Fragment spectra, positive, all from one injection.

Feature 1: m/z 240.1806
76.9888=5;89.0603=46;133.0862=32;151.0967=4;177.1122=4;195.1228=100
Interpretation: Likely 3,6,9,12-Tetraoxatetradecan-1-ol, CCOCCOCCOCCOCCO (C10H22O5, [M+NH4]+). Class: Organooxygen compounds. It comes off at 72 s.
Ranked candidates for C10H22O5 [M+NH4]+: 3,6,9,12-Tetraoxatetradecan-1-ol, CCOCCOCCOCCOCCO 72%; something else 28%
Fragment ions: 89.0603 = C4H9O2+; 151.0967 = C6H15O4+ from *OCCOCCOCCO; 177.1122 = C8H17O4+ (loss of C2H9NO); 195.1228 = C8H19O5+ (loss of C2H7N)

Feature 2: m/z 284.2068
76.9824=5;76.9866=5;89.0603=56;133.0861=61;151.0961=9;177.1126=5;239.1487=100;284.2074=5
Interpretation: Tentatively 3,6,9,12,15-Pentaoxaheptadecan-1-ol, CCOCCOCCOCCOCCOCCO (C12H26O6, [M+NH4]+). Class: Organooxygen compounds. It comes off at 104 s.
Ranked candidates for C12H26O6 [M+NH4]+: 3,6,9,12,15-Pentaoxaheptadecan-1-ol, CCOCCOCCOCCOCCOCCO 54%; something else 46%
Fragment ions: 76.9866 = CHO4+; 89.0603 = C4H9O2+; 133.0861 = C6H13O3+; 151.0961 = C6H15O4+; 239.1487 = C10H23O6+ (loss of C2H7N); 284.2074 = C12H30NO6+ (precursor)

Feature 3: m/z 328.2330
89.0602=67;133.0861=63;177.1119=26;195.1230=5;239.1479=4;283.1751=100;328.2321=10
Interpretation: Tentatively CCOCCOCCOCCOCCOCCOCCO (C14H30O7, [M+NH4]+). Class: Organooxygen compounds. It comes off at 158 s.
Ranked candidates for C14H30O7 [M+NH4]+: CCOCCOCCOCCOCCOCCOCCO 63%; something else 37%
Fragment ions: 89.0602 = C4H9O2+; 133.0861 = C6H13O3+; 177.1119 = C8H17O4+; 195.1230 = C8H19O5+; 283.1751 = C12H27O7+ (loss of C2H7N); 328.2321 = C14H34NO7+ (precursor)

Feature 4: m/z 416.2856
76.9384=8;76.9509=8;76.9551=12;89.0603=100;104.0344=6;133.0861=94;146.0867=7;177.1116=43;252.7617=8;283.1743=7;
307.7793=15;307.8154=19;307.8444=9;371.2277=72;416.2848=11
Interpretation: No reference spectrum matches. No confident formula. Mass differences fit C2H7N to 371.2277. It comes off at 193 s.

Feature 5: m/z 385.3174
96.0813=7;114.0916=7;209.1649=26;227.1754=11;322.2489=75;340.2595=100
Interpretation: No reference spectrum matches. Tentative formulas, best first: C20H41N4O3+ (score 0.71, explains 95%). Top candidate: [M+H]+ of C20H40N4O3. Assuming C20H41N4O3+: fragments: 340.2595 C18H34N3O3+, 322.2489 C18H32N3O2+, 227.1754 C12H23N2O2+, 209.1649 C12H21N2O+, 114.0916 C6H12NO+, 96.0813 C6H10N+. Mass differences fit C2H7N to 340.2595. It comes off at 200 s.

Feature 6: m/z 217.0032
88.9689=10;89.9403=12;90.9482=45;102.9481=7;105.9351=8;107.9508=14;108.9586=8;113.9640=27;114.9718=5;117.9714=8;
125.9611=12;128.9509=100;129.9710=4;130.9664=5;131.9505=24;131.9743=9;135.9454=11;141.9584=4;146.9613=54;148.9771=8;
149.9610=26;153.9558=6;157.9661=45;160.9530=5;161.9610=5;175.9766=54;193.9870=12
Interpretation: Reads as inorganic or metal-containing ion. It comes off at 201 s.

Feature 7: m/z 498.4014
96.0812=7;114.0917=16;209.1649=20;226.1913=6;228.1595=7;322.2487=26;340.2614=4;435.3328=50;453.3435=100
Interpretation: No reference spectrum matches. No confident formula. Mass differences fit C2H7N to 453.3435. It comes off at 225 s.

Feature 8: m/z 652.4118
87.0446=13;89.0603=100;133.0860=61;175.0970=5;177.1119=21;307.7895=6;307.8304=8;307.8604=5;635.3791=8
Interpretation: Likely HO-PEG14-OH, OCCOCCOCCOCCOCCOCCOCCOCCOCCOCCOCCOCCOCCOCCO (C28H58O15, [M+NH4]+). Class: Organooxygen compounds. It comes off at 232 s.
Ranked candidates for C28H58O15 [M+NH4]+: HO-PEG14-OH, OCCOCCOCCOCCOCCOCCOCCOCCOCCOCCOCCOCCOCCOCCO 84%; something else 16%
Fragment ions: 87.0446 = C4H7O2+; 89.0603 = C4H9O2+ from *CCOCCO; 133.0860 = C6H13O3+ from *CCOCCOCCO; 175.0970 = C8H15O4+; 177.1119 = C8H17O4+ from *CCOCCOCCOCCO

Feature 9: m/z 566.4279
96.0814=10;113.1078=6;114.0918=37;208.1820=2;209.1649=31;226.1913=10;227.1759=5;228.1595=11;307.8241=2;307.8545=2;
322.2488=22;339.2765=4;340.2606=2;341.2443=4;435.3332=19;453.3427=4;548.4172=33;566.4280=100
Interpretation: Tentatively O=C1CCCCCNC(=O)CCCCCNC(=O)CCCCCNC(=O)CCCCCNC(=O)CCCCCN1 (C30H55N5O5, [M+H]+). It comes off at 242 s.
Ranked candidates for C30H55N5O5 [M+H]+: O=C1CCCCCNC(=O)CCCCCNC(=O)CCCCCNC(=O)CCCCCNC(=O)CCCCCN1 58%; something else 42%
Fragment ions: 96.0814 = C6H10N+; 113.1078 = C6H13N2+; 114.0918 = C6H12NO+; 208.1820 = C12H22N3+; 209.1649 = C12H21N2O+; 226.1913 = C12H24N3O+; 227.1759 = C12H23N2O2+; 228.1595 = C12H22NO3+; 322.2488 = C18H32N3O2+; 339.2765 = C18H35N4O2+; 340.2606 = C18H34N3O3+; 341.2443 = C18H33N2O4+; 435.3332 = C24H43N4O3+; 548.4172 = C30H54N5O4+ (loss of H2O); 566.4280 = C30H56N5O5+ (precursor)

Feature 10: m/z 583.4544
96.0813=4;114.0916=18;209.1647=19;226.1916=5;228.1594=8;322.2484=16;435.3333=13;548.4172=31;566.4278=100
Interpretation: C30H59N6O5+; most likely C30H55N5O5 as [M+NH4]+. No structure assigned. It comes off at 243 s.
Ranked candidates for C30H55N5O5 [M+NH4]+: O=C1CCCCCNC(=O)CCCCCNC(=O)CCCCCNC(=O)CCCCCNC(=O)CCCCCN1 49%; something else 51%
Fragment ions: 96.0813 = C6H10N+; 114.0916 = C6H12NO+; 209.1647 = C12H21N2O+; 226.1916 = C12H24N3O+; 228.1594 = C12H22NO3+; 435.3333 = C24H43N4O3+; 548.4172 = C30H54N5O4+ (loss of H2O + NH3); 566.4278 = C30H56N5O5+ (loss of NH3)

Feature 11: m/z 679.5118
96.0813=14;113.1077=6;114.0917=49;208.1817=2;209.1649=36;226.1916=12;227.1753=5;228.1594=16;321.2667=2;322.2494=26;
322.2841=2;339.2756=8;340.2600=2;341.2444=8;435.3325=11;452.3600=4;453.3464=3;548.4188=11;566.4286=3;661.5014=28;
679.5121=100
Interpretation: Tentative composition C36H67N6O6+. A better scan would help confirm this. It comes off at 253 s.
Fragment ions: 96.0813 = C6H10N+; 113.1077 = C6H13N2+; 114.0917 = C6H12NO+; 208.1817 = C12H22N3+; 209.1649 = C12H21N2O+; 226.1916 = C12H24N3O+; 227.1753 = C12H23N2O2+; 228.1594 = C12H22NO3+; 321.2667 = C18H33N4O+; 322.2494 = C18H32N3O2+; 339.2756 = C18H35N4O2+; 340.2600 = C18H34N3O3+; 341.2444 = C18H33N2O4+; 452.3600 = C24H46N5O3+; 548.4188 = C30H54N5O4+; 566.4286 = C30H56N5O5+; 661.5014 = C36H65N6O5+ (loss of H2O); 679.5121 = C36H67N6O6+ (precursor)

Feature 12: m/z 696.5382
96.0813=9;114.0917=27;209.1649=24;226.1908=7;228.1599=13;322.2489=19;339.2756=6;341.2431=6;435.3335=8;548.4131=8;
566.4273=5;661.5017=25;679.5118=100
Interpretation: Tentatively O=C1CCCCCNC(=O)CCCCCNC(=O)CCCCCNC(=O)CCCCCNC(=O)CCCCCNC(=O)CCCCCN1 (C36H66N6O6, [M+NH4]+). It comes off at 254 s.
Ranked candidates for C36H66N6O6 [M+NH4]+: O=C1CCCCCNC(=O)CCCCCNC(=O)CCCCCNC(=O)CCCCCNC(=O)CCCCCNC(=O)CCCCCN1 58%; something else 42%
Fragment ions: 96.0813 = C6H10N+; 114.0917 = C6H12NO+; 209.1649 = C12H21N2O+; 228.1599 = C12H22NO3+; 339.2756 = C18H35N4O2+; 435.3335 = C24H43N4O3+; 548.4131 = C25H54N7O6+; 566.4273 = C30H56N5O5+; 661.5017 = C36H65N6O5+ (loss of H2O + NH3); 679.5118 = C36H67N6O6+ (loss of NH3)

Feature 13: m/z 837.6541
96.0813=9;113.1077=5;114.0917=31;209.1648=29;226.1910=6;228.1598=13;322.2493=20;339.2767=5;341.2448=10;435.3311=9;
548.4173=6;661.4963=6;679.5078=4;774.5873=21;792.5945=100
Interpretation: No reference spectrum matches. No confident formula. It comes off at 261 s.

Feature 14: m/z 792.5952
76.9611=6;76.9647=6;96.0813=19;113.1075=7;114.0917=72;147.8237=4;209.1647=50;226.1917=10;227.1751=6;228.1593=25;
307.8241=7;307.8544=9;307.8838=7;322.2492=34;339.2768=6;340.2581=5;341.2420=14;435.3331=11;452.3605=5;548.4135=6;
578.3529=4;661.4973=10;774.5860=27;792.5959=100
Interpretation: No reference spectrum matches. No confident formula. Mass differences fit H2O to 774.5860. It comes off at 262 s.

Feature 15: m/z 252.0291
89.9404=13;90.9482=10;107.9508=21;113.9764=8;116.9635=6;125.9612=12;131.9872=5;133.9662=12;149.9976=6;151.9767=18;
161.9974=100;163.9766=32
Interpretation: Reads as inorganic or metal-containing ion. It comes off at 282 s.

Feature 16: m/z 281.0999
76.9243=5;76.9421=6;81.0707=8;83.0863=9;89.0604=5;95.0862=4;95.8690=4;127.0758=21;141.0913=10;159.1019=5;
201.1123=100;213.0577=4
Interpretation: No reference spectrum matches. Tentative formulas, best first: C12H18NaO6+ (score 0.25, explains 67%). It comes off at 314 s.

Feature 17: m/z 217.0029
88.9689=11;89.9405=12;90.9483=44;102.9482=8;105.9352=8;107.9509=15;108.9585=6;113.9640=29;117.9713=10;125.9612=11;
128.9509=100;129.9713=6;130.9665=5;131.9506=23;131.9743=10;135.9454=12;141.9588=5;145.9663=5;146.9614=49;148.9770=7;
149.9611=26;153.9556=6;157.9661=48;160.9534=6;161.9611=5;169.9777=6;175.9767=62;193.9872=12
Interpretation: Reads as inorganic or metal-containing ion. It comes off at 345 s.

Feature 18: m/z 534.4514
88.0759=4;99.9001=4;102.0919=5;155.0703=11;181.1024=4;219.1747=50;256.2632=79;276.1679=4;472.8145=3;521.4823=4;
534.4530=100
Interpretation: Tentative composition C33H60NO4+. It comes off at 394 s.

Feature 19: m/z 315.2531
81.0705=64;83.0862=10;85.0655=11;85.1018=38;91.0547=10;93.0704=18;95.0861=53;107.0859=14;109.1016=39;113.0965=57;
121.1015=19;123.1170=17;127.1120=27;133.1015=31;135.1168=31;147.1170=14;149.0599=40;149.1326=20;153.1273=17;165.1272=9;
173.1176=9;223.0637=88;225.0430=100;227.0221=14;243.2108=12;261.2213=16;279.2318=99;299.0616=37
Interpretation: C18H35O4+; most likely C18H34O4 as [M+H]+. No structure assigned. It comes off at 398 s.
Fragment ions: 81.0705 = C6H9+; 83.0862 = C6H11+; 85.0655 = C5H9O+; 85.1018 = C6H13+; 91.0547 = C7H7+; 93.0704 = C7H9+; 95.0861 = C7H11+; 107.0859 = C8H11+; 109.1016 = C8H13+; 113.0965 = C7H13O+; 121.1015 = C9H13+; 123.1170 = C9H15+; 127.1120 = C8H15O+; 133.1015 = C10H13+; 135.1168 = C10H15+; 147.1170 = C11H15+; 149.1326 = C11H17+; 153.1273 = C10H17O+; 165.1272 = C11H17O+; 173.1176 = C9H17O3+; 243.2108 = C18H27+ (loss of H8O4); 261.2213 = C18H29O+ (loss of 3 H2O); 279.2318 = C18H31O2+ (loss of 2 H2O)

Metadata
Organism or sample type: Pseudomonas sp.
Mass spectrometer: Q-Exactive
Sample: strain: SVMP4
Dataset: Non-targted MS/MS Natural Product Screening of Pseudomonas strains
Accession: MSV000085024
